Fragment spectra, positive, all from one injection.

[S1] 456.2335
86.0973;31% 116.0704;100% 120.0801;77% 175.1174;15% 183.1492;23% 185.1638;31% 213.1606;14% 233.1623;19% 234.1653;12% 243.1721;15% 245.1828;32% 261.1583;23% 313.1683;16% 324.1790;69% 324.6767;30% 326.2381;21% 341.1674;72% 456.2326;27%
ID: By mass alone: 116.0704 C5H10NO2+, 86.0973 C5H12N+. Often a marker: 86.0973 (leucine or isoleucine immonium); isomers are possible. Retention time: 3.7 min.

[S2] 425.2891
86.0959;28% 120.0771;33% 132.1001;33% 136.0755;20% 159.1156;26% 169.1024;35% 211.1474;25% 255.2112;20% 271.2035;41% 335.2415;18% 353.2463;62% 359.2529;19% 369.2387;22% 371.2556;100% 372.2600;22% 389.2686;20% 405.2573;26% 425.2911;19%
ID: Losses from the precursor: 2 H2O to 389.2686, 3 H2O to 371.2556. By mass alone: 86.0959 C5H12N+. Often a marker: 86.0959 (leucine or isoleucine immonium); isomers are possible. Retention time: 3.8 min.

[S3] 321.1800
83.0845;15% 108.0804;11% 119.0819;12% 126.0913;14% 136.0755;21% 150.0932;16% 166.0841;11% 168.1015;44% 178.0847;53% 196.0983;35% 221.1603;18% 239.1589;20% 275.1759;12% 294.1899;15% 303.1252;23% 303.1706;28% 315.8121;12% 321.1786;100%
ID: Tentative composition C17H25N2O4+. Retention time: 3.9 min.

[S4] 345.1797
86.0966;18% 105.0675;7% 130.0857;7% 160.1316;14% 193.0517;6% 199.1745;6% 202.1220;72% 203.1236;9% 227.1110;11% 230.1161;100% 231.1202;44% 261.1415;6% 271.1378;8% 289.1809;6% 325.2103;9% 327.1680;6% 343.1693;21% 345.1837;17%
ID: Ion C19H25N2O4+, likely [M+H]+ of C19H24N2O4; structure open. Retention time: 3.9 min.
Peak assignments: 345.1837 C19H25N2O4+ precursor; 327.1680 C19H23N2O3+ loss of H2O; 289.1809 C18H25O3+ loss of CN2O; 230.1161 C14H16NO2+; 202.1220 C13H16NO+; 160.1316 C8H18NO2+; 130.0857 C6H12NO2+; 86.0966 C5H12N+

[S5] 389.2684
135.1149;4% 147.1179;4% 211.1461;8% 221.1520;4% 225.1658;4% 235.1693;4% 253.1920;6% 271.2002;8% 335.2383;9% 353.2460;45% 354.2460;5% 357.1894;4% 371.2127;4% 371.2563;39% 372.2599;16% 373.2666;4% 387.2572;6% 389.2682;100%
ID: Ion C24H37O4+, likely [M+H]+ of C24H36O4; structure open. Class: Steroids and steroid derivatives. Retention time: 3.9 min.
Peak assignments: 389.2682 C24H37O4+ precursor; 371.2563 C24H35O3+ loss of H2O; 353.2460 C24H33O2+ loss of 2 H2O; 335.2383 C24H31O+ loss of 3 H2O; 253.1920 C19H25+; 235.1693 C15H23O2+; 221.1520 C14H21O2+; 211.1461 C16H19+; 135.1149 C10H15+
Possible structures (probability): 3,12-Diketocholanic acid, CC(CCC(=O)O)C1CCC2C3CCC4CC(=O)CCC4(C)C3CC(=O)C12C as [M+H]+, p=0.34; 3beta-Hydroxy-11-oxo-5beta-chol-8-en-24-oic Acid, CC(CCC(=O)O)C1CCC2C3=C(C(=O)CC21C)C1(C)CCC(O)CC1CC3 as [M+H]+, p=0.04; 3beta,7alpha,12alpha-Trihydroxychol-5-en-24-oic Acid, CC(CCC(=O)O)C1CCC2C3C(O)C=C4CC(O)CCC4(C)C3CC(O)C12C as [M+H-H2O]+, p=0.03; none of these, p=0.59

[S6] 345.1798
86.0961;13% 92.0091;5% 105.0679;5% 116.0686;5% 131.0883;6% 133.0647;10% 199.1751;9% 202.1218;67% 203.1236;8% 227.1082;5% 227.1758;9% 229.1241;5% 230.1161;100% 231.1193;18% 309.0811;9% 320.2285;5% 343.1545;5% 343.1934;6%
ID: Ion C19H25N2O4+, likely [M+H]+ of C19H24N2O4; structure open. Retention time: 3.9 min.
Peak assignments: 230.1161 C14H16NO2+; 202.1218 C13H16NO+; 133.0647 C9H9O+; 116.0686 C5H10NO2+; 86.0961 C5H12N+

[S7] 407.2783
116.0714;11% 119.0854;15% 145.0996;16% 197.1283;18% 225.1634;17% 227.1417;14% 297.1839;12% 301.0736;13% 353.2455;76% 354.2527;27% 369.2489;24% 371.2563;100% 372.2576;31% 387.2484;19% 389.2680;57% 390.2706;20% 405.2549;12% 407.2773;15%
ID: Ion C24H39O5+, likely [M+H]+ of C24H38O5; structure open. Class: Steroids and steroid derivatives. Retention time: 3.9 min.
Peak assignments: 407.2773 C24H39O5+ precursor; 389.2680 C24H37O4+ loss of H2O; 371.2563 C24H35O3+ loss of 2 H2O; 353.2455 C24H33O2+ loss of 3 H2O; 145.0996 C11H13+; 119.0854 C9H11+
Possible structures for C24H38O5 [M+H]+ (probability): 3-Dehydrocholic acid, CC(CCC(=O)O)C1CCC2C3C(O)CC4CC(=O)CCC4(C)C3CC(O)C12C, p=0.23; none of these, p=0.77

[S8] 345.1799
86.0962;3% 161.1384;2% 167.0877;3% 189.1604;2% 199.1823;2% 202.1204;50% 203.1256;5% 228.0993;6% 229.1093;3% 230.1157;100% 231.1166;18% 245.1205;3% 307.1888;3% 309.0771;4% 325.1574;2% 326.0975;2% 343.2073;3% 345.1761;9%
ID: Ion C19H25N2O4+, likely [M+H]+ of C19H24N2O4; structure open. Retention time: 3.9 min.
Peak assignments: 345.1761 C19H25N2O4+ precursor; 230.1157 C14H16NO2+; 228.0993 C14H14NO2+; 202.1204 C13H16NO+
Possible structures for C19H24N2O4 [M+H]+ (probability): CC(C)C(NC(=O)C=Cc1ccccc1)C(=O)N1CCCC1C(=O)O, p=0.16; O=C(O)C1CCCN1C(=O)C1CCCN1C(=O)CCc1ccccc1 (in silico), p=0.07; none of these, p=0.77

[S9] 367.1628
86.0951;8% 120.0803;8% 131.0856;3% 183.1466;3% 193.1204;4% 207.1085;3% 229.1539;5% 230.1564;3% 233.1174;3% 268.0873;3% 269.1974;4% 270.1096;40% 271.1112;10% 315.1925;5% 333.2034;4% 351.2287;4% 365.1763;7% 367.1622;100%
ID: Ion C19H24N2NaO4+, likely [M+Na]+ of C19H24N2O4; structure open. A better scan would help confirm this. Retention time: 3.9 min.
Peak assignments: 367.1622 C19H24N2NaO4+ precursor; 233.1174 C14H17O3+; 207.1085 C9H16N2NaO2+; 131.0856 C10H11+; 120.0803 C8H10N+; 86.0951 C5H12N+

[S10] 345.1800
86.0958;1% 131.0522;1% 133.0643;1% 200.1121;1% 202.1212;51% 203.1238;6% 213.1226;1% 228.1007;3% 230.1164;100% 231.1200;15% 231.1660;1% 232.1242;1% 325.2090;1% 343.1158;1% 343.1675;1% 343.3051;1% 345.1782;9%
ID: Ion C19H25N2O4+, likely [M+H]+ of C19H24N2O4; structure open. Retention time: 3.9 min.
Peak assignments: 345.1782 C19H25N2O4+ precursor; 230.1164 C14H16NO2+; 202.1212 C13H16NO+
Possible structures for C19H24N2O4 [M+H]+ (probability): CC(C)C(NC(=O)C=Cc1ccccc1)C(=O)N1CCCC1C(=O)O, p=0.16; O=C(O)C1CCCN1C(=O)C1CCCN1C(=O)CCc1ccccc1 (in silico), p=0.07; none of these, p=0.77

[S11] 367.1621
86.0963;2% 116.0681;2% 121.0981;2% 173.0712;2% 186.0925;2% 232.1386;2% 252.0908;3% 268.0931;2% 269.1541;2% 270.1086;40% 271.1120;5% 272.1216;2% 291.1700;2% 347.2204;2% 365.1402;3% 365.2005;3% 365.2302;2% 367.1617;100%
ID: Tentative composition C19H24N2NaO4+. A better scan would help confirm this. Retention time: 3.9 min.
Peak assignments: 367.1617 C19H24N2NaO4+ precursor; 270.1086 C14H17NNaO3+ loss of C5H7NO; 269.1541 C18H21O2+ loss of CH3N2NaO2; 268.0931 C14H15NNaO3+ loss of C5H9NO; 173.0712 C10H9N2O+; 86.0963 C5H12N+

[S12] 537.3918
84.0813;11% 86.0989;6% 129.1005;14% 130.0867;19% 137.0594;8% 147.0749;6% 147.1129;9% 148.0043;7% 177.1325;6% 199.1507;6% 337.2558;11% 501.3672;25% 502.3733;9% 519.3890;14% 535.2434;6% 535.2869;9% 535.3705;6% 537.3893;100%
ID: Tentative composition C30H53N2O6+. Class: Steroids and steroid derivatives. Retention time: 3.9 min.
Peak assignments: 537.3893 C30H53N2O6+ precursor; 501.3672 C30H49N2O4+ loss of 2 H2O; 337.2558 C17H37O6+; 147.1129 C6H15N2O2+; 147.0749 C5H11N2O3+; 137.0594 C8H9O2+; 130.0867 C6H12NO2+; 129.1005 C6H13N2O+; 84.0813 C5H10N+

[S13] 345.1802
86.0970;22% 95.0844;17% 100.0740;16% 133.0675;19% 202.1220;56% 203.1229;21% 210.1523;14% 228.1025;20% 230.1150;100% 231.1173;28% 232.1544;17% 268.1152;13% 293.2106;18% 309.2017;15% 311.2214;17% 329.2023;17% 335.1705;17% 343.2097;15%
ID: Tentative composition C19H25N2O4+. Retention time: 4.0 min.

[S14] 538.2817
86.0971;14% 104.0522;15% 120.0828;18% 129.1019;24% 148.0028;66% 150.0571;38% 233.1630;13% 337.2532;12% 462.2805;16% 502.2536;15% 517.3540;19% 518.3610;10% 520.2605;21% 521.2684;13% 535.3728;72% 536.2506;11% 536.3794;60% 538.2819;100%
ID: Composition C26H45NNaO7S+; not identified further. Class: Steroids and steroid derivatives. A better scan would help confirm this. Retention time: 4.0 min.
Peak assignments: 538.2819 C26H45NNaO7S+ precursor; 150.0571 C5H12NO2S+; 120.0828 C5H14NS+; 104.0522 C4H10NS+; 86.0971 C5H12N+

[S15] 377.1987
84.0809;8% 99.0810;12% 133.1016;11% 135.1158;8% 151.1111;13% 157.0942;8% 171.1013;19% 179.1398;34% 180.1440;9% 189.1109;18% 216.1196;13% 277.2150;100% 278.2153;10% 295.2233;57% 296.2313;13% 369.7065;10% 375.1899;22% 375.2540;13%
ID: By mass alone: 133.1016 C10H13+, 84.0809 C5H10N+. Retention time: 4.0 min.

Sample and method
Sample origin: Mus musculus
Acquired on: maXis
Preparation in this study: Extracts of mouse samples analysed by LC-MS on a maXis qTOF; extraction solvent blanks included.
Model: MUP-uPA
Genotype: wild type
Project: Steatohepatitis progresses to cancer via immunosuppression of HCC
